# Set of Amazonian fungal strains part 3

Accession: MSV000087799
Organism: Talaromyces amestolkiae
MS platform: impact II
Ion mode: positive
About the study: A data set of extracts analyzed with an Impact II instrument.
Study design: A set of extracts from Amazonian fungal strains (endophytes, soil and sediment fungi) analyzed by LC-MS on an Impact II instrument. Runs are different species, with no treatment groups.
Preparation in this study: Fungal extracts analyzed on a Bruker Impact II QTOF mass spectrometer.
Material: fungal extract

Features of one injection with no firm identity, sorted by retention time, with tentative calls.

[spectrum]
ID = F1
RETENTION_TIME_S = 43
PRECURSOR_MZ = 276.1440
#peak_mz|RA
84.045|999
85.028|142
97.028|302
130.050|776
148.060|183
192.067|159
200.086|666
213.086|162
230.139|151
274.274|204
Ion C12H22NO6+, likely [M+H]+ of C12H21NO6; structure open.
Peaks:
- 230.139 C11H20NO4+ loss of CH2O2
- 148.060 C5H10NO4+
- 130.050 C5H8NO3+
- 97.028 C5H5O2+
- 85.028 C4H5O2+
- 84.045 C4H6NO+
Structure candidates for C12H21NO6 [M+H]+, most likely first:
- 0.11 2-(3-hydroxyheptanoylamino)pentanedioic acid, CCCCC(O)CC(=O)NC(CCC(=O)O)C(=O)O (in silico)
- 0.89 something else

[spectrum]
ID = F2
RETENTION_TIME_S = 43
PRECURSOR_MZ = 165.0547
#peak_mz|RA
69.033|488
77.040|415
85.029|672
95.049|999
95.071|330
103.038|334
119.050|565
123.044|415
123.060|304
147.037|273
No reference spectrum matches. No confident formula. Precursor loses C2H2O to 123.044, CH2O2 to 119.050. Fragments with one fitting formula: 123.044 C7H7O2+, 95.049 C6H7O+.

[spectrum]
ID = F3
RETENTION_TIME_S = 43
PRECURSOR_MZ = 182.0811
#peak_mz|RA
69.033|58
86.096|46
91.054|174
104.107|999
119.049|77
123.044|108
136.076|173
Ion C9H12NO3+, likely [M+H]+ of C9H11NO3; structure open. Much of the strong signal is not assigned to this ion.

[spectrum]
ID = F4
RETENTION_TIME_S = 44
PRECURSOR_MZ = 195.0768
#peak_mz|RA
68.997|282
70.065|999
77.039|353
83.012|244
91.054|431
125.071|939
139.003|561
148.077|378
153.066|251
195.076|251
Ion formula C9H11N2O3+; adduct and structure open. This scan alone may not settle the call.
Peaks:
- 195.076 C9H11N2O3+ (precursor)
- 153.066 C7H9N2O2+ loss of C2H2O
- 125.071 C6H9N2O+ loss of C3H2O2
- 91.054 C7H7+
- 83.012 C4H3O2+
- 77.039 C6H5+
- 70.065 C4H8N+
- 68.997 C3HO2+

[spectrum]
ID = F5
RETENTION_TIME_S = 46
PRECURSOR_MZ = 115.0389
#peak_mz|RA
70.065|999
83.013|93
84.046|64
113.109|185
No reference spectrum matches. No confident formula. Fragments with one fitting formula: 83.013 C4H3O2+.

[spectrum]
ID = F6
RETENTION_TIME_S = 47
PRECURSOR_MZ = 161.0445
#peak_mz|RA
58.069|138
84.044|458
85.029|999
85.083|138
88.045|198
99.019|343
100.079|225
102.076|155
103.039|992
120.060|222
Ion formula C6H9O5+; adduct and structure open. Much of the strong signal is not assigned to this ion.

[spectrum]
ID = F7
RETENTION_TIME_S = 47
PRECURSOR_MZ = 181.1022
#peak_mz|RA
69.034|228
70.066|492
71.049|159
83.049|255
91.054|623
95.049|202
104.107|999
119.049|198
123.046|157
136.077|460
The ion at 91.054 would be the monomer if this is a proton-bound dimer. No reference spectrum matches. No confident formula. Fragments with one fitting formula: 104.107 C5H14NO+.

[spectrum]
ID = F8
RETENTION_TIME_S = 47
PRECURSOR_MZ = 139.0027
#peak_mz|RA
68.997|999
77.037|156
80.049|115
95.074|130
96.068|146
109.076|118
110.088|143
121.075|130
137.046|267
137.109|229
Ion formula probably C6H3O4+. Much of the strong signal is not assigned to this ion.

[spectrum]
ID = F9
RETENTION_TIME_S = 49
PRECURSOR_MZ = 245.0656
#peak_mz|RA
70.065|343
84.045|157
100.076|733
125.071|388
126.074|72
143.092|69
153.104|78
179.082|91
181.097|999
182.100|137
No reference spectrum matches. No confident formula. Fragments with one fitting formula: 125.071 C6H9N2O+, 84.045 C4H6NO+, 70.065 C4H8N+.

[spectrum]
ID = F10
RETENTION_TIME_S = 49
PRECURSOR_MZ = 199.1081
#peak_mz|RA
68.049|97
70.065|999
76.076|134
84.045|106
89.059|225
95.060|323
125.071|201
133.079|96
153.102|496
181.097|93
Ion formula probably C9H15N2O3+.
Peaks:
- 181.097 C9H13N2O2+ loss of H2O
- 153.102 C8H13N2O+ loss of CH2O2
- 125.071 C6H9N2O+ loss of C3H6O2
- 95.060 C5H7N2+
- 89.059 C4H9O2+
- 84.045 C4H6NO+
- 76.076 C3H10NO+
- 70.065 C4H8N+
- 68.049 C4H6N+

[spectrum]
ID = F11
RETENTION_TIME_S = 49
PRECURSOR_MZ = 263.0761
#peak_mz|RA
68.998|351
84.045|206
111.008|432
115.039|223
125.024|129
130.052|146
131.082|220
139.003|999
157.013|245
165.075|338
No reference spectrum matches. No confident formula. Fragments with one fitting formula: 131.082 C5H11N2O2+, 125.024 C6H5O3+, 115.039 C5H7O3+, 111.008 C5H3O3+, 84.045 C4H6NO+.

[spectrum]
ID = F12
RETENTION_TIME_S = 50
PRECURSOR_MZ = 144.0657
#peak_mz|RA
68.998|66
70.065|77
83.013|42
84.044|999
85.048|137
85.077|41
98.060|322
Ion formula probably C6H10NO3+. This ion alone may not settle the call.
Peaks:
- 98.060 C5H8NO+ loss of CH2O2
- 84.044 C4H6NO+ loss of C2H4O2
- 83.013 C4H3O2+ loss of C2H7NO
- 70.065 C4H8N+ loss of C2H2O3

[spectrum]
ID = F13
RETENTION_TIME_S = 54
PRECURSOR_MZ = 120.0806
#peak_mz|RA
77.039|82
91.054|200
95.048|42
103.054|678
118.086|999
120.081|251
Ion formula C8H10N+; adduct and structure open.

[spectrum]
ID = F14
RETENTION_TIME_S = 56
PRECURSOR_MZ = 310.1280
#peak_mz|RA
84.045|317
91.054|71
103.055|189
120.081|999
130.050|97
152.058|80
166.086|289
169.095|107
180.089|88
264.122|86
Ion C15H20NO6+, likely [M+H]+ of C15H19NO6; structure open.
Peaks:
- 166.086 C9H12NO2+
- 130.050 C5H8NO3+
- 120.081 C8H10N+
- 91.054 C7H7+
- 84.045 C4H6NO+

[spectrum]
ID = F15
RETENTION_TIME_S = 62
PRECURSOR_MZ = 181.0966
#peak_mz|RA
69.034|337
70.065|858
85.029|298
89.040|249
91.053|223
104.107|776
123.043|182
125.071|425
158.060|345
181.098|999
Ion formula probably C9H13N2O2+. Possibly formed in the source.

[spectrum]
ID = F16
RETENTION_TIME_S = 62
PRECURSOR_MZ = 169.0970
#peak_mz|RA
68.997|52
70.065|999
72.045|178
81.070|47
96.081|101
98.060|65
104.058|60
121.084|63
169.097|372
Tentatively Cyclo(-Ala-Pro), CC1N=C(O)C2CCCN2C1=O (C8H12N2O2, [M+H]+).
Peaks:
- 169.097 C8H13N2O2+ (precursor)
- 98.060 C5H8NO+ loss of C3H5NO
- 96.081 C6H10N+ loss of C2H3NO2
- 81.070 C6H9+ loss of C2H4N2O2
- 72.045 C3H6NO+ loss of C5H7NO
- 70.065 C4H8N+ loss of C4H5NO2
- 68.997 C3HO2+
Structure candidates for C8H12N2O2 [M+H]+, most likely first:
- 0.68 Cyclo(-Ala-Pro), CC1N=C(O)C2CCCN2C1=O
- 0.32 something else

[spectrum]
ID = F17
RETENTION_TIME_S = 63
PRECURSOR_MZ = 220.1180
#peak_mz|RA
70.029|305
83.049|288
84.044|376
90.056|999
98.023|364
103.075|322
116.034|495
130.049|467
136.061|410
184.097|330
Likely pantothenic acid, CC(C)(CO)C(O)C(=O)NCCC(=O)O (C9H17NO5, [M+H]+).
Peaks:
- 184.097 C9H14NO3+ loss of 2 H2O
- 136.061 C4H10NO4+ loss of C5H8O
- 116.034 C4H6NO3+ (*C(=O)NCCC(=O)O)
- 103.075 C5H11O2+ (*C(O)C(C)(C)CO)
- 98.023 C4H4NO2+
- 90.056 C3H8NO2+
- 84.044 C4H6NO+
- 83.049 C5H7O+
- 70.029 C3H4NO+
Structure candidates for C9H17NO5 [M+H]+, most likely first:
- 0.78 pantothenic acid, CC(C)(CO)C(O)C(=O)NCCC(=O)O
- 0.04 CC(C)(CO)C(O)C(=O)OCCC(N)=O
- 0.18 something else

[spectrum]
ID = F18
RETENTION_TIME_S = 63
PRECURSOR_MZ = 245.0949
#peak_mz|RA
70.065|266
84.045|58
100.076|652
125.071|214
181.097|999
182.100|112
[M+H]+ of C10H16N2O3S; a weak lead is Cyclo(L-Pro-OMet), C[S+]([O-])CCC1NC(=O)C2CCCN2C1=O or something close to it. Class: Carboxylic acids and derivatives.
Peaks:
- 181.097 C9H13N2O2+ loss of CH4OS
- 125.071 C6H9N2O+
- 100.076 C5H10NO+
- 84.045 C4H6NO+
- 70.065 C4H8N+
Structure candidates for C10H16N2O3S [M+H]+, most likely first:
- 0.61 Cyclo(L-Pro-OMet), C[S+]([O-])CCC1NC(=O)C2CCCN2C1=O
- 0.39 something else

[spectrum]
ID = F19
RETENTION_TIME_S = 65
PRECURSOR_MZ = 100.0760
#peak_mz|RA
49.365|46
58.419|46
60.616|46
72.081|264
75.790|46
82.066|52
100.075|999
Ion formula C5H10NO+; adduct and structure open. This scan alone may not settle the call.
Peaks:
- 100.075 C5H10NO+ (precursor)
- 82.066 C5H8N+ loss of H2O
- 72.081 C4H10N+ loss of CO

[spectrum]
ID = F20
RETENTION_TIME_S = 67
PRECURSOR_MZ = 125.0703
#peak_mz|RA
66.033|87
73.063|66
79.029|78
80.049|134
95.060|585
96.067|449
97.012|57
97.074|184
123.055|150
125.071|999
Ion C6H9N2O+, likely [M+H]+ of C6H8N2O; structure open.
Peaks:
- 125.071 C6H9N2O+ (precursor)
- 95.060 C5H7N2+ loss of CH2O
- 80.049 C5H6N+ loss of CH3NO
- 79.029 C4H3N2+ loss of C2H6O
- 66.033 C4H4N+ loss of C2H5NO
Structure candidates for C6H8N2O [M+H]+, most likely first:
- 0.29 Cn1cnc(CC=O)c1
- 0.71 something else

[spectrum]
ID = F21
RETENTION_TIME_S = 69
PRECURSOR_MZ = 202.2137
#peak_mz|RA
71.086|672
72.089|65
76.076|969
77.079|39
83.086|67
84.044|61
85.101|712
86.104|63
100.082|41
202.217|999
Ion C12H28NO+, likely [M+H]+ of C12H27NO; structure open.
Peaks:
- 202.217 C12H28NO+ (precursor)
- 85.101 C6H13+
- 83.086 C6H11+
- 76.076 C3H10NO+
- 71.086 C5H11+

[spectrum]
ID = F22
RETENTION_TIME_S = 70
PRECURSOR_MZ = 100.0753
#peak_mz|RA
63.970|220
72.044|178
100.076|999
Ion formula C5H10NO+; adduct and structure open. This scan alone may not settle the call.

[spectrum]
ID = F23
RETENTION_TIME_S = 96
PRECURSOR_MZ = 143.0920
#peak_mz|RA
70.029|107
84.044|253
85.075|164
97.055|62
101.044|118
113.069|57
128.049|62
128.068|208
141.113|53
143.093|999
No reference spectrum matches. No confident formula. Fragments with one fitting formula: 84.044 C4H6NO+, 70.029 C3H4NO+.

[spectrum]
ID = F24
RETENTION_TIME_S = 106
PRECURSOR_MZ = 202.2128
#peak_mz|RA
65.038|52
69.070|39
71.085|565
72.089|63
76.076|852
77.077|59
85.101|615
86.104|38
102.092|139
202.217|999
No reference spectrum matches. No confident formula.

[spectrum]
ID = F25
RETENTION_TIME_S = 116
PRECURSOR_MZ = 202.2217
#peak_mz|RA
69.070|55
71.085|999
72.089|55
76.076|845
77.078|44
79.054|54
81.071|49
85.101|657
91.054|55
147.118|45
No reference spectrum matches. No confident formula.

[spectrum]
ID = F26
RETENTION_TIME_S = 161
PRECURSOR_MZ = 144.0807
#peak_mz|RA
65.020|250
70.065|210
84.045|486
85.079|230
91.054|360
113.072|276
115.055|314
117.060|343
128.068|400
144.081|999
Ion formula probably C10H10N+.

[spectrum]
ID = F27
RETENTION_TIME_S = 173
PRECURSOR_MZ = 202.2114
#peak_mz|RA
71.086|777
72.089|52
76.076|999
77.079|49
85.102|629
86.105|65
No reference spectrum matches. No confident formula.

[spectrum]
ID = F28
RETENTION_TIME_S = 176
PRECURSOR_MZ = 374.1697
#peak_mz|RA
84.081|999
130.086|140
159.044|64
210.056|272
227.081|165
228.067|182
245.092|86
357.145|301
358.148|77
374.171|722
Ion C19H24N3O5+, likely [M+H]+ of C19H23N3O5; structure open. Class: Carboxylic acids and derivatives.
Peaks:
- 374.171 C19H24N3O5+ (precursor)
- 357.145 C19H21N2O5+ loss of NH3
- 245.092 C13H13N2O3+
- 228.067 C13H10NO3+
- 227.081 C13H11N2O2+
- 159.044 C10H7O2+
- 130.086 C6H12NO2+
- 84.081 C5H10N+

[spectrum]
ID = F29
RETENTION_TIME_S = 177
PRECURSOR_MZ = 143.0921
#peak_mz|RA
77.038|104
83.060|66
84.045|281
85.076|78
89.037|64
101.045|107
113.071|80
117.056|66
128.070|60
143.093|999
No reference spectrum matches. No confident formula. Precursor loses C3H6 to 101.045. Fragments with one fitting formula: 113.071 C5H9N2O+, 85.076 C4H9N2+, 84.045 C4H6NO+, 83.060 C4H7N2+.

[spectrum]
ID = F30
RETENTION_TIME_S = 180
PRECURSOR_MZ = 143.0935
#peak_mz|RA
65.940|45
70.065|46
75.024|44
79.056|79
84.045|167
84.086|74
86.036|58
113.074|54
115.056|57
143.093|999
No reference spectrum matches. No confident formula. Fragments with one fitting formula: 84.045 C4H6NO+, 70.065 C4H8N+.
